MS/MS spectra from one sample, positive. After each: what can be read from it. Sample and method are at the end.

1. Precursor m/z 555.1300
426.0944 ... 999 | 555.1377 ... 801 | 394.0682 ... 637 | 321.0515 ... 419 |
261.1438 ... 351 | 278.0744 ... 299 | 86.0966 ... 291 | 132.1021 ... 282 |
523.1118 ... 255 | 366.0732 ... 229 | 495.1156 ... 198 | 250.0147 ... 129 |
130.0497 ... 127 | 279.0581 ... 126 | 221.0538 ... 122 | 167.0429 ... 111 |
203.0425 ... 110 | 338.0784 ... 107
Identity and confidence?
Low-mass fragments fit 132.1021 C6H14NO2+, 130.0497 C5H8NO3+, 86.0966 C5H12N+. Possible markers: 86.0966 (leucine or isoleucine immonium). No formula scored well. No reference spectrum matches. Elutes at 1.2 min.

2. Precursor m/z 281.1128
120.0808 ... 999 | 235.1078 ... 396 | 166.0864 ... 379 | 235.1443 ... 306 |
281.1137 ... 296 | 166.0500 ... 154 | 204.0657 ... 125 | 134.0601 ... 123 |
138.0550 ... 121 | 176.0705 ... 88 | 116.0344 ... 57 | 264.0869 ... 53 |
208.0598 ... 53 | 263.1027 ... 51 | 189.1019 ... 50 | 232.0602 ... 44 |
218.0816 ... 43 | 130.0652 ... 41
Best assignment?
Tentatively beta-aspartyl-phenylalanine, NC(CC(=O)NC(Cc1ccccc1)C(=O)O)C(=O)O or a related isomer (C13H16N2O5, [M+H]+). Elutes at 1.2 min.
Ranked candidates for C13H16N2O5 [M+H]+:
- Asp-Phe, NC(CC(=O)O)C(=O)NC(Cc1ccccc1)C(=O)O 0.30
- NC(=O)CC(NC(Cc1ccccc1)C(=O)O)C(=O)O 0.18
- beta-aspartyl-phenylalanine, NC(CC(=O)NC(Cc1ccccc1)C(=O)O)C(=O)O 0.17
- H-phe-asp-oh, NC(Cc1ccccc1)C(=O)NC(CC(=O)O)C(=O)O 0.03
- none of these 0.32
Peak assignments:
- 116.0344 C4H6NO3+
- 120.0808 C8H10N+
- 130.0652 C9H8N+
- 134.0601 C8H8NO+
- 138.0550 C7H8NO2+
- 166.0500 C8H8NO3+
- 166.0864 C9H12NO2+
- 176.0705 C10H10NO2+
- 189.1019 C11H13N2O+ (loss of C2H4O4)
- 204.0657 C11H10NO3+ (loss of C2H7NO2)
- 208.0598 C10H10NO4+ (loss of C3H7NO)
- 218.0816 C12H12NO3+ (loss of CH5NO2)
- 232.0602 C12H10NO4+ (loss of CH7NO)
- 235.1078 C12H15N2O3+ (loss of CH2O2)
- 263.1027 C13H15N2O4+ (loss of H2O)
- 264.0869 C13H14NO5+ (loss of NH3)
- 281.1137 precursor

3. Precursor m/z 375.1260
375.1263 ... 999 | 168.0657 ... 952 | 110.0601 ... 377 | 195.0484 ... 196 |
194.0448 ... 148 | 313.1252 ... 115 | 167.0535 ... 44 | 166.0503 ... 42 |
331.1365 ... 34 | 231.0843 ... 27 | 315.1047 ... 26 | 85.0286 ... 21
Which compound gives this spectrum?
Tentative composition C14H24NaO10+. This spectrum alone may not be enough to confirm it. Some main peaks are unassigned, so the spectrum may be mixed. Elutes at 1.2 min.

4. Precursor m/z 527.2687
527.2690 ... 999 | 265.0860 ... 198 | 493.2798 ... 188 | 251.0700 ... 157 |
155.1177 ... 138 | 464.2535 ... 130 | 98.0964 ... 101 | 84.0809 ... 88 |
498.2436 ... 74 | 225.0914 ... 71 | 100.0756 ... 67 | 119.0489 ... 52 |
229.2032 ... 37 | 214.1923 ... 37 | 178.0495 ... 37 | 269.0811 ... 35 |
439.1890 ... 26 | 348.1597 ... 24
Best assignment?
Tentative composition C22H40N4NaO9+. This ion alone may not settle the call. Elutes at 1.3 min.
Peak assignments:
- 84.0809 C5H10N+
- 98.0964 C6H12N+
- 100.0756 C5H10NO+
- 119.0489 C8H7O+
- 155.1177 C8H15N2O+
- 178.0495 C9H8NO3+
- 214.1923 C11H24N3O+
- 225.0914 C15H13O2+
- 229.2032 C11H25N4O+
- 251.0700 C16H11O3+
- 265.0860 C17H13O3+
- 498.2436 C21H37N3NaO9+ (loss of CH3N)
- 527.2690 precursor

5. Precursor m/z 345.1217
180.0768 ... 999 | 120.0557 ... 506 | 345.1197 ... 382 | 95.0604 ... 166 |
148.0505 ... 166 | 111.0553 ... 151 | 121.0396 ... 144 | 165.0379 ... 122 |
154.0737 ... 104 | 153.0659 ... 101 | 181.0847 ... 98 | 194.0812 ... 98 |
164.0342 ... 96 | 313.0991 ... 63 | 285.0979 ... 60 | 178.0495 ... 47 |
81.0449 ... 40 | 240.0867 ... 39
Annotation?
Low-mass fragments fit 153.0659 C7H9N2O2+, 120.0557 C6H6N3+, 111.0553 C5H7N2O+, 95.0604 C5H7N2+. No formula scored well. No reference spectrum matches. Elutes at 1.3 min.

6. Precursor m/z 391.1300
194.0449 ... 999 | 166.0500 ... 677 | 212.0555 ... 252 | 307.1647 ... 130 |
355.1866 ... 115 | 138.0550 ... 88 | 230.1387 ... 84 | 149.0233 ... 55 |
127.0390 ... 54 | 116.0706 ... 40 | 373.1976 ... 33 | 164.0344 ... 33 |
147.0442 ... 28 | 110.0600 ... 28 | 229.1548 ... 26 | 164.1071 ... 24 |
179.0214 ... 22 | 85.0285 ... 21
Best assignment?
Low-mass fragments fit 138.0550 C7H8NO2+, 127.0390 C6H7O3+. No formula scored well. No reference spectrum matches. Elutes at 1.3 min.

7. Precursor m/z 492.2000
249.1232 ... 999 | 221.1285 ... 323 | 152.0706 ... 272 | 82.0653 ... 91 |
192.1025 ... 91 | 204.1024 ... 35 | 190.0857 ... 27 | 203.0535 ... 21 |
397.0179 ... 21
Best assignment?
Low-mass fragments fit 152.0706 C8H10NO2+, 82.0653 C5H8N+. No formula scored well. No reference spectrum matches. Elutes at 1.3 min.

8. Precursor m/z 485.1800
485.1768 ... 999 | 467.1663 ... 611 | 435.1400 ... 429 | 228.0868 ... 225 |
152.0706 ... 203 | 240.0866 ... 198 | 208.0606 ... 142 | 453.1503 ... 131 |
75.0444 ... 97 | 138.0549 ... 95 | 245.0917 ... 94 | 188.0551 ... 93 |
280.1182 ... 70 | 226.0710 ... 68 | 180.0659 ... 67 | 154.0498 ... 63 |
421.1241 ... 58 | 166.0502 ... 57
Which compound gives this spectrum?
Low-mass fragments fit 152.0706 C8H10NO2+, 75.0444 C3H7O2+. No formula scored well. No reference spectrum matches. Elutes at 1.3 min.

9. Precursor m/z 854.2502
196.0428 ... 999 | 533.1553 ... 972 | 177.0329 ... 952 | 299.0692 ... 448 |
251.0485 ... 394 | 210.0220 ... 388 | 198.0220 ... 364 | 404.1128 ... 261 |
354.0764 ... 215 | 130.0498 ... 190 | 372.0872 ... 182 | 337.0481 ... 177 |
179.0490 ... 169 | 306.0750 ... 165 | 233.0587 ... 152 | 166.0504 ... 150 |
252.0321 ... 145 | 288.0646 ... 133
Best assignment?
Low-mass fragments fit 130.0498 C5H8NO3+. No formula scored well. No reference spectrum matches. Elutes at 1.4 min.

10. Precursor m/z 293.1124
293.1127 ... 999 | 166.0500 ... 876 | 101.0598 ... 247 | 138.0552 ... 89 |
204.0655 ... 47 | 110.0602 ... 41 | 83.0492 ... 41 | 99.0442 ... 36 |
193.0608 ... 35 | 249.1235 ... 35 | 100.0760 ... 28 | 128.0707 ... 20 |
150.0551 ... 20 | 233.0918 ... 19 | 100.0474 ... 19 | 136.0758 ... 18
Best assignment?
Tentative formulas, best first: C14H17N2O5+ (score 0.77, explains 94%). Top candidate: [M+H]+ of C14H16N2O5. Assuming C14H17N2O5+: fragments: 204.0655 C11H10NO3+, 193.0608 C9H9N2O3+, 166.0500 C8H8NO3+, 138.0552 C7H8NO2+, 110.0602 C6H8NO+, 101.0598 C5H9O2+, 99.0442 C5H7O2+, 83.0492 C5H7O+. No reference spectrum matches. Elutes at 1.4 min.

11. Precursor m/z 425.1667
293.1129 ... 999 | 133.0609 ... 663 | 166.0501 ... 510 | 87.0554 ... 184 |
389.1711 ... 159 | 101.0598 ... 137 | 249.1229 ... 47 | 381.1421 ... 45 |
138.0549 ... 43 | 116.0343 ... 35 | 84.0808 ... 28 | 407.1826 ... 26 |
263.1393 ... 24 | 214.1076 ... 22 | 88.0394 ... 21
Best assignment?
Ion C18H25N4O8+, likely [M+H]+ of C18H24N4O8; structure open. Elutes at 1.4 min.
Ranked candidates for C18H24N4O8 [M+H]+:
- Glu-Tyr-Asn, NC(=O)CC(NC(=O)C(Cc1ccc(O)cc1)NC(=O)C(N)CCC(=O)O)C(=O)O 0.10
- Tyr-Glu-Asn, NC(=O)CC(NC(=O)C(CCC(=O)O)NC(=O)C(N)Cc1ccc(O)cc1)C(=O)O 0.08
- NC(=O)CC(NC(=O)CCC(N)C(=O)NC(Cc1ccc(O)cc1)C(=O)O)C(=O)O (in silico) 0.04
- none of these 0.78
Peak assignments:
- 87.0554 C3H7N2O+
- 101.0598 C5H9O2+
- 133.0609 C4H9N2O3+
- 138.0549 C7H8NO2+
- 166.0501 C8H8NO3+
- 249.1229 C13H17N2O3+
- 293.1129 C14H17N2O5+

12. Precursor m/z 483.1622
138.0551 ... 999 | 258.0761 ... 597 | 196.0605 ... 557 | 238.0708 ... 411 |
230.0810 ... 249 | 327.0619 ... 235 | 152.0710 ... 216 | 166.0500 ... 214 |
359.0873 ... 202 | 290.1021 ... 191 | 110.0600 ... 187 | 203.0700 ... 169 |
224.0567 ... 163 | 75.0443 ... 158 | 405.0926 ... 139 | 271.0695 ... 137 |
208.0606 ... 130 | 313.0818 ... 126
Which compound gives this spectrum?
Tentative composition C21H27N2O11+. Elutes at 1.4 min.
Peak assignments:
- 75.0443 C3H7O2+
- 110.0600 C6H8NO+
- 138.0551 C7H8NO2+
- 152.0710 C8H10NO2+
- 166.0500 C8H8NO3+
- 196.0605 C9H10NO4+
- 203.0700 C12H11O3+
- 208.0606 C10H10NO4+
- 230.0810 C13H12NO3+
- 238.0708 C11H12NO5+
- 258.0761 C14H12NO4+
- 271.0695 C11H13NO7+•
- 290.1021 C15H16NO5+
- 405.0926 C18H17N2O9+ (loss of C3H10O2)

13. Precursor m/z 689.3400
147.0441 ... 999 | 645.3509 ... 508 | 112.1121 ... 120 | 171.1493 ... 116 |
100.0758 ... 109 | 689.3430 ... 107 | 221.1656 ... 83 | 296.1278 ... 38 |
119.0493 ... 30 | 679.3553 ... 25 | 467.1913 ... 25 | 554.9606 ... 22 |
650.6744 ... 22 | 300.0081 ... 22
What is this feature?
Precursor loses CO2 to 645.3509. Low-mass fragments fit 171.1493 C9H19N2O+, 112.1121 C7H14N+, 100.0758 C5H10NO+. No formula scored well. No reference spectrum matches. Elutes at 1.4 min.

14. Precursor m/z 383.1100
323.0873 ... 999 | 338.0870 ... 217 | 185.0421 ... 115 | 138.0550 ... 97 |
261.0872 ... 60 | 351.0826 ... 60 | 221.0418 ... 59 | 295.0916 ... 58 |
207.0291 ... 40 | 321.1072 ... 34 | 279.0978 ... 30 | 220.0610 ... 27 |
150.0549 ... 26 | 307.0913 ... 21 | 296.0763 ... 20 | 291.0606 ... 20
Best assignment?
Low-mass fragments fit 138.0550 C7H8NO2+. Tentative formulas, best first: C17H23N2O4S2+ (score 0.10, explains 100%). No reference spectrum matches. Elutes at 1.4 min.

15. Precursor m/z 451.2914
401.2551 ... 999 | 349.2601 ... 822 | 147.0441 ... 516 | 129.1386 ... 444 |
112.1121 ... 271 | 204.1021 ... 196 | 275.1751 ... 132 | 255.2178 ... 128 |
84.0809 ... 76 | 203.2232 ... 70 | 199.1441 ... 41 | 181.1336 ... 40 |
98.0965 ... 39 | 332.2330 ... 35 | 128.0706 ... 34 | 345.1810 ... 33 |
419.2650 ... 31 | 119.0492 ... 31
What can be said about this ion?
Tentative formulas, best first: C23H39N4O5+ (score 0.54, explains 98%). Top candidate: [M+H]+ of C23H38N4O5. Assuming C23H39N4O5+: peaks explained: 401.2551 C22H33N4O3+, 349.2601 C19H33N4O2+, 275.1751 C16H23N2O2+, 255.2178 C13H27N4O+, 204.1021 C12H14NO2+, 203.2232 C10H27N4+, 199.1441 C10H19N2O2+, 147.0441 C9H7O2+, 129.1386 C7H17N2+, 112.1121 C7H14N+, 84.0809 C5H10N+. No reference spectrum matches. Elutes at 1.4 min.

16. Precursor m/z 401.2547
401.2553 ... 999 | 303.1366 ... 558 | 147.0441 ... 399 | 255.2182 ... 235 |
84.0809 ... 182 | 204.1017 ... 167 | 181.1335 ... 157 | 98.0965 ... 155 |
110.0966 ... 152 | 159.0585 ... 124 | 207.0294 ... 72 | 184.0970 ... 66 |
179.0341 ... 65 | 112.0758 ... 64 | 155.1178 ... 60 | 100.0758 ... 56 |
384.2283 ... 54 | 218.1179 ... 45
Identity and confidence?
Tentative formulas, best first: C22H33N4O3+ (score 0.83, explains 74%). Top candidate: [M+H]+ of C22H32N4O3. Assuming C22H33N4O3+: fragment formulas: 384.2283 C22H30N3O3+, 255.2182 C13H27N4O+, 218.1179 C13H16NO2+, 204.1017 C12H14NO2+, 184.0970 C9H14NO3+, 181.1335 C10H17N2O+, 155.1178 C8H15N2O+, 147.0441 C9H7O2+, 112.0758 C6H10NO+, 110.0966 C7H12N+, 100.0758 C5H10NO+, 98.0965 C6H12N+, 84.0809 C5H10N+. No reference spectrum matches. Elutes at 1.4 min.

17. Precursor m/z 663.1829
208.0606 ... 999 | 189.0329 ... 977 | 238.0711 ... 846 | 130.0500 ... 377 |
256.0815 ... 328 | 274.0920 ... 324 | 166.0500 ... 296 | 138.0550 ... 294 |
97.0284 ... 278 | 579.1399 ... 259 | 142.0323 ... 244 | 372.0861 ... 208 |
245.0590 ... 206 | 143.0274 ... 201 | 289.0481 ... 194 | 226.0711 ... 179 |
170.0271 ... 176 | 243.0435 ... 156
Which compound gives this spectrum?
Low-mass fragments fit 138.0550 C7H8NO2+, 130.0500 C5H8NO3+, 97.0284 C5H5O2+. No formula scored well. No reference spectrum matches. Elutes at 1.5 min.

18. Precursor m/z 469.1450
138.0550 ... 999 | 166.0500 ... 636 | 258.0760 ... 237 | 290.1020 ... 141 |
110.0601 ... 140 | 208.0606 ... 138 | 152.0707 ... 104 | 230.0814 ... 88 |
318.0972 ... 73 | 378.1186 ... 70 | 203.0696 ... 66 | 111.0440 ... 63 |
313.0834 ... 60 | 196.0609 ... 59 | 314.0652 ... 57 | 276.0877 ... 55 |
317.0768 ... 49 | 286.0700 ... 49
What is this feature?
Likely metal adduct ion. Elutes at 1.5 min.

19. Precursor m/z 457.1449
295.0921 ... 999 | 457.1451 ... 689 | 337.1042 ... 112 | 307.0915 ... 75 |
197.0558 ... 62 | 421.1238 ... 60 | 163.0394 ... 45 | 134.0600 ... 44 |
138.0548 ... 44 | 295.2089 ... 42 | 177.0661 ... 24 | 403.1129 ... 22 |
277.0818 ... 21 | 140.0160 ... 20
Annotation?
Ion C19H25N2O11+, likely [M+H]+ of C19H24N2O11; structure open. Elutes at 1.5 min.
Peak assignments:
- 134.0600 C8H8NO+
- 138.0548 C7H8NO2+
- 163.0394 C9H7O3+
- 197.0558 C8H9N2O4+
- 295.0921 C13H15N2O6+
- 307.0915 C14H15N2O6+
- 337.1042 C15H17N2O7+
- 421.1238 C19H21N2O9+ (loss of 2 H2O)
- 457.1451 precursor

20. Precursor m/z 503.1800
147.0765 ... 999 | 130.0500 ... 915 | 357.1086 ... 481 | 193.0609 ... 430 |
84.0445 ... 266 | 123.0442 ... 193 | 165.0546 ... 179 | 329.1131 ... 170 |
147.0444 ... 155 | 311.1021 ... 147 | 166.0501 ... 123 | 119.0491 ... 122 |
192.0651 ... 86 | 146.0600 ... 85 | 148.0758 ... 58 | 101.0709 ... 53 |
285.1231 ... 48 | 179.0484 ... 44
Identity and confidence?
Low-mass fragments fit 147.0765 C5H11N2O3+, 130.0500 C5H8NO3+, 123.0442 C7H7O2+, 101.0709 C4H9N2O+, 84.0445 C4H6NO+. Possible markers: 84.0445 (glutamate or glutamine fragment). No formula scored well. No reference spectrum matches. Elutes at 1.6 min.

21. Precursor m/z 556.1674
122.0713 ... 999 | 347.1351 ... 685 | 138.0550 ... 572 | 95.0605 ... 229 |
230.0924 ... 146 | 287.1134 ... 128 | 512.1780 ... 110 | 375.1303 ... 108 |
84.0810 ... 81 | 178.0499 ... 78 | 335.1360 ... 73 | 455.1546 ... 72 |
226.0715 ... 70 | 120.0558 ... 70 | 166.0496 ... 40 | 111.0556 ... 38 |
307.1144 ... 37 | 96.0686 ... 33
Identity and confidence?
Precursor loses CO2 to 512.1780. Low-mass fragments fit 138.0550 C7H8NO2+, 122.0713 C6H8N3+, 95.0605 C5H7N2+, 84.0810 C5H10N+. No formula scored well. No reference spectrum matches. Elutes at 1.6 min.

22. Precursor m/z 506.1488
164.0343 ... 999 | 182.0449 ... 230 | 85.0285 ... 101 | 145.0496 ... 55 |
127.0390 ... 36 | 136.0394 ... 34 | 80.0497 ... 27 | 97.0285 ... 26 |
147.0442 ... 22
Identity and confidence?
Likely DIBOA + O-Hex-Hex, O=C1C(OC2OC(CO)C(OC3OC(CO)C(O)C(O)C3O)C(O)C2O)Oc2ccccc2N1O or a close isomer (C20H27NO14, [M+H]+). Class: Benzoxazines. Elutes at 1.6 min.
Ranked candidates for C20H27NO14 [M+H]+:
- DIBOA + O-Hex-Hex, O=C1C(OC2OC(CO)C(OC3OC(CO)C(O)C(O)C3O)C(O)C2O)Oc2ccccc2N1O 0.18
- O=C1C(OC2OC(COC3OC(CO)C(O)C(O)C3O)C(O)C(O)C2O)Oc2ccccc2N1O (in silico) 0.04
- none of these 0.78
Peak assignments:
- 85.0285 C4H5O2+
- 145.0496 C6H9O4+
- 164.0343 C8H6NO3+
- 182.0449 C8H8NO4+

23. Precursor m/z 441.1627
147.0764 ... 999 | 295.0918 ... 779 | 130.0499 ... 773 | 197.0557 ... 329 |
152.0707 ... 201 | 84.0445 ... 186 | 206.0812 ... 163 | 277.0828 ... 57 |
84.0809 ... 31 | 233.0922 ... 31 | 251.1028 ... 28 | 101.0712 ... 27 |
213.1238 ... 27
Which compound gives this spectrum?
Ion C18H25N4O9+, likely [M+H]+ of C18H24N4O9; structure open. Elutes at 1.6 min.
Peak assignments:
- 84.0445 C4H6NO+
- 130.0499 C5H8NO3+
- 147.0764 C5H11N2O3+
- 152.0707 C8H10NO2+
- 197.0557 C8H9N2O4+
- 206.0812 C11H12NO3+
- 277.0828 C13H13N2O5+
- 295.0918 C13H15N2O6+

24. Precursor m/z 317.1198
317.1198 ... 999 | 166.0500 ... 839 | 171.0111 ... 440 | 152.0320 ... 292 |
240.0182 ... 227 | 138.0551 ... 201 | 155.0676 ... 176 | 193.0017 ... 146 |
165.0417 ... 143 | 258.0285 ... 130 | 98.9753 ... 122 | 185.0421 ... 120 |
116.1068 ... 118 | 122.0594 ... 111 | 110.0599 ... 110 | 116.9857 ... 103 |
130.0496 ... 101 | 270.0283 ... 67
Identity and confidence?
Tentative composition C12H22NaO8+. This scan alone may not settle the call. Elutes at 1.6 min.

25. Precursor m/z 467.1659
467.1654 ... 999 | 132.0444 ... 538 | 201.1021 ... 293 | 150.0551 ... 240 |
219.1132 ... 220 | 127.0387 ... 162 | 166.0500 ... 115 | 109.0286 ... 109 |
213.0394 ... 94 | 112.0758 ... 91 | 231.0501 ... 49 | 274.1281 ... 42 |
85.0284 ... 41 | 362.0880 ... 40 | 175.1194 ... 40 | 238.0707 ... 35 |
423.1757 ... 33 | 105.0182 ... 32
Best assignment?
Low-mass fragments fit 112.0758 C6H10NO+, 109.0286 C6H5O2+, 105.0182 C3H5O4+, 85.0284 C4H5O2+. Tentative formulas, best first: C21H27N2O10+ (score 0.48, explains 94%). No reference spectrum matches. Elutes at 1.6 min.

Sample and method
Source: Zea mays, Bacillus subtilis
MS platform: Q-Exactive
Preparation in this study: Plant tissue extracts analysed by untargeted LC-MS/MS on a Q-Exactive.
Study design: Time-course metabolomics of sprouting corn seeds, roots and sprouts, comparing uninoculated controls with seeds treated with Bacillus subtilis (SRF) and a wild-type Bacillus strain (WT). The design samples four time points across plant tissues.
Sample: material: sprout; time: time point T4
Project: Corn Time Laps II
Tags: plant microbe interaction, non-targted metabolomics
